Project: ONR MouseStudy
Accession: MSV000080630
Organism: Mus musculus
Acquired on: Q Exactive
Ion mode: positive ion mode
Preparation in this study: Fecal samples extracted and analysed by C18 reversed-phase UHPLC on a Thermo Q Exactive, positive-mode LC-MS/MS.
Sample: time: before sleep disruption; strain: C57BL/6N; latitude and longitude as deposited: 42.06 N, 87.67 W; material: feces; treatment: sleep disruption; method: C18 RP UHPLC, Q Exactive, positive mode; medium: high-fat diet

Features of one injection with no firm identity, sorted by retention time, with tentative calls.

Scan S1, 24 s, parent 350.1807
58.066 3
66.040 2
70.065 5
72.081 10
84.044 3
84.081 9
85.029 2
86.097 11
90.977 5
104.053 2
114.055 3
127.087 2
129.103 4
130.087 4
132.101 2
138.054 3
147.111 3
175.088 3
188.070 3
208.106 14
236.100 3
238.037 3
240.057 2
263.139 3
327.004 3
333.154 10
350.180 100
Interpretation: Mass differences fit NH3 to 333.154. Small ions: 129.103 C6H13N2O+, 114.055 C5H8NO2+, 86.097 C5H12N+, 85.029 C4H5O2+, 84.081 C5H10N+, 84.044 C4H6NO+, 72.081 C4H10N+, 70.065 C4H8N+, 58.066 C3H8N+. Candidate ion formulas, none certain: C14H25N5NaO4+ 0.12. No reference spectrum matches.

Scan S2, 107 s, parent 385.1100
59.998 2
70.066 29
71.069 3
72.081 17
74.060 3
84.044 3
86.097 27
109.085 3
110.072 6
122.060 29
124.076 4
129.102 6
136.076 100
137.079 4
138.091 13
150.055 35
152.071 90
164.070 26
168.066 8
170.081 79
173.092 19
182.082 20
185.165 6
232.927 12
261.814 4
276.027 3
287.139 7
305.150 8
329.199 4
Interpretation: Small ions: 86.097 C5H12N+, 72.081 C4H10N+, 70.066 C4H8N+. No formula scored well. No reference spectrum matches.

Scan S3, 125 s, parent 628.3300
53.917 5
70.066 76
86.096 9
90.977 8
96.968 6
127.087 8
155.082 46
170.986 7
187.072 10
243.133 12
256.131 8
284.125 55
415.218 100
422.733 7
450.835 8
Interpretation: Likely formula C27H45N7O10 ([M+H]+, ion C27H46N7O10+). Likely class: Carboxylic acids and derivatives.
Peak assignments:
m/z 415.218 C18H31N4O7+
m/z 243.133 C11H19N2O4+
m/z 155.082 C7H11N2O2+
m/z 127.087 C6H11N2O+
m/z 86.096 C5H12N+
m/z 70.066 C4H8N+

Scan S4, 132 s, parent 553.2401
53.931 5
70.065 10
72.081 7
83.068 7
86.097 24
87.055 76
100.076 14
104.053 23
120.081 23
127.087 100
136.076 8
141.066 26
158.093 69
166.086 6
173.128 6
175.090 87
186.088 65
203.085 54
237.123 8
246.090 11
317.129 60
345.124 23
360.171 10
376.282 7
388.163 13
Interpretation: Small ions: 141.066 C6H9N2O2+, 136.076 C8H10NO+, 120.081 C8H10N+, 87.055 C3H7N2O+, 86.097 C5H12N+, 72.081 C4H10N+, 70.065 C4H8N+. No formula scored well. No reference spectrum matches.

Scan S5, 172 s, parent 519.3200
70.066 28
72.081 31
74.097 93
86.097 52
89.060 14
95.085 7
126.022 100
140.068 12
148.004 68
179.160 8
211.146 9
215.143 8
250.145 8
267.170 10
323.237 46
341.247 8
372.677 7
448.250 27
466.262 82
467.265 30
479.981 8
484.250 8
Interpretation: Small ions: 95.085 C7H11+, 89.060 C4H9O2+, 86.097 C5H12N+, 74.097 C4H12N+, 72.081 C4H10N+, 70.066 C4H8N+. Candidate ion formulas, none certain: C32H43N2O4+ 0.17. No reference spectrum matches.

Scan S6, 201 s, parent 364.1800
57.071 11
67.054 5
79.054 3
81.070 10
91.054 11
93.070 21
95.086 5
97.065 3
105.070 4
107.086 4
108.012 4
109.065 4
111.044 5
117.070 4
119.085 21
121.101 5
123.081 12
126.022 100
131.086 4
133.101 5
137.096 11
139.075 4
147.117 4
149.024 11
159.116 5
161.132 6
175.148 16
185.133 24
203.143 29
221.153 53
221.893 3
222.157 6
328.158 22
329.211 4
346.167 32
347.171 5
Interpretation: A weak lead: FA 14:2;O2 amide of taurine, C16H29NO6S, [M+H]+.
Peak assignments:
m/z 346.167 C16H28NO5S+ (loss of H2O)
m/z 328.158 C16H26NO4S+ (loss of 2 H2O)
m/z 221.153 C14H21O2+ (loss of C2H9NO4S)
m/z 203.143 C14H19O+ (loss of C2H11NO5S)
m/z 185.133 C14H17+ (loss of C2H13NO6S)
m/z 175.148 C13H19+ (loss of C3H11NO6S)
m/z 161.132 C12H17+
m/z 159.116 C12H15+
m/z 149.024 C8H5O3+
m/z 137.096 C9H13O+
m/z 133.101 C10H13+
m/z 126.022 C2H8NO3S+
m/z 123.081 C8H11O+
m/z 121.101 C9H13+
m/z 119.085 C9H11+
m/z 111.044 C6H7O2+
m/z 107.086 C8H11+
m/z 105.070 C8H9+
m/z 95.086 C7H11+
m/z 93.070 C7H9+
m/z 91.054 C7H7+
m/z 81.070 C6H9+
m/z 67.054 C5H7+
m/z 57.071 C4H9+

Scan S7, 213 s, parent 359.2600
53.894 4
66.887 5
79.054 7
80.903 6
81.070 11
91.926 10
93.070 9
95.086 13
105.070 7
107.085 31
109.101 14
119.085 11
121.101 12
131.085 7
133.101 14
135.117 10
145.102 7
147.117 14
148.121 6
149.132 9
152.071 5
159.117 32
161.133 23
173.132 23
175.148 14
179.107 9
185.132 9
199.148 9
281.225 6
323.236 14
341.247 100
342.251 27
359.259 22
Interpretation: Ion formula probably C23H35O3+.
Peak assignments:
m/z 359.259 precursor
m/z 341.247 C23H33O2+ (loss of H2O)
m/z 323.236 C23H31O+ (loss of 2 H2O)
m/z 281.225 C21H29+ (loss of C2H6O3)
m/z 199.148 C15H19+ (loss of C8H16O3)
m/z 185.132 C14H17+ (loss of C9H18O3)
m/z 179.107 C11H15O2+ (loss of C12H20O)
m/z 175.148 C13H19+ (loss of C10H16O3)
m/z 173.132 C13H17+ (loss of C10H18O3)
m/z 161.133 C12H17+ (loss of C11H18O3)
m/z 159.117 C12H15+
m/z 149.132 C11H17+
m/z 147.117 C11H15+
m/z 145.102 C11H13+
m/z 135.117 C10H15+
m/z 133.101 C10H13+
m/z 131.085 C10H11+
m/z 121.101 C9H13+
m/z 119.085 C9H11+
m/z 109.101 C8H13+
m/z 107.085 C8H11+
m/z 105.070 C8H9+
m/z 95.086 C7H11+
m/z 93.070 C7H9+
m/z 81.070 C6H9+
m/z 79.054 C6H7+
Candidates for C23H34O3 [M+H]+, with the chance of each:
CC(=CC1CCC2C3CC=C4CC(O)CCC4(C)C3CCC12C)C(=O)O: 0.06
COC(=O)C=CC1CCC2C3CC=C4CC(O)CCC4(C)C3CCC12C: 0.04
not listed: 0.90

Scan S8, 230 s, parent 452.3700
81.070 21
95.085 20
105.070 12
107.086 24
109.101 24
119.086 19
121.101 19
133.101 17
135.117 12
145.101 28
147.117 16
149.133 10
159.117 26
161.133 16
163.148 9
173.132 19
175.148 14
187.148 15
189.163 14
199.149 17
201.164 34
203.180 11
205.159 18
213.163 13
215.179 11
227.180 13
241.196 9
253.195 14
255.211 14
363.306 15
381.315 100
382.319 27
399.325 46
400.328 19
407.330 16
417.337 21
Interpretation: Likely formula C27H46O4 ([M+NH4]+, ion C27H50NO4+).
Peak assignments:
m/z 417.337 C27H45O3+ (loss of H2O + NH3)
m/z 399.325 C27H43O2+ (loss of 2 H2O + NH3)
m/z 381.315 C27H41O+ (loss of H9NO3)
m/z 363.306 C27H39+ (loss of H11NO4)
m/z 241.196 C18H25+
m/z 227.180 C17H23+
m/z 215.179 C16H23+
m/z 213.163 C16H21+
m/z 205.159 C14H21O+
m/z 203.180 C15H23+
m/z 201.164 C15H21+
m/z 199.149 C15H19+
m/z 189.163 C14H21+
m/z 187.148 C14H19+
m/z 175.148 C13H19+
m/z 173.132 C13H17+
m/z 163.148 C12H19+
m/z 161.133 C12H17+
m/z 159.117 C12H15+
m/z 149.133 C11H17+
m/z 147.117 C11H15+
m/z 145.101 C11H13+
m/z 135.117 C10H15+
m/z 133.101 C10H13+
m/z 121.101 C9H13+
m/z 119.086 C9H11+
m/z 109.101 C8H13+
m/z 107.086 C8H11+
m/z 105.070 C8H9+
m/z 95.085 C7H11+
m/z 81.070 C6H9+
Candidates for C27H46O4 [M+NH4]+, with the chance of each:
3alpha,7alpha,12alpha-trihydroxy-5beta-cholestan-26-al, CC(C=O)CCCC(C)C1CCC2C3C(O)CC4CC(O)CCC4(C)C3CC(O)C12C: 0.12
5-Cholestene-3beta,7alpha,12alpha,25-tetrol, CC(CCCC(C)(C)O)C1CCC2C3C(O)C=C4CC(O)CCC4(C)C3CC(O)C12C: 0.04
CC(CCC(O)C(C)(C)O)C1CCC2C3C(O)CC4CC(=O)CCC4(C)C3CCC12C: 0.03
not listed: 0.81
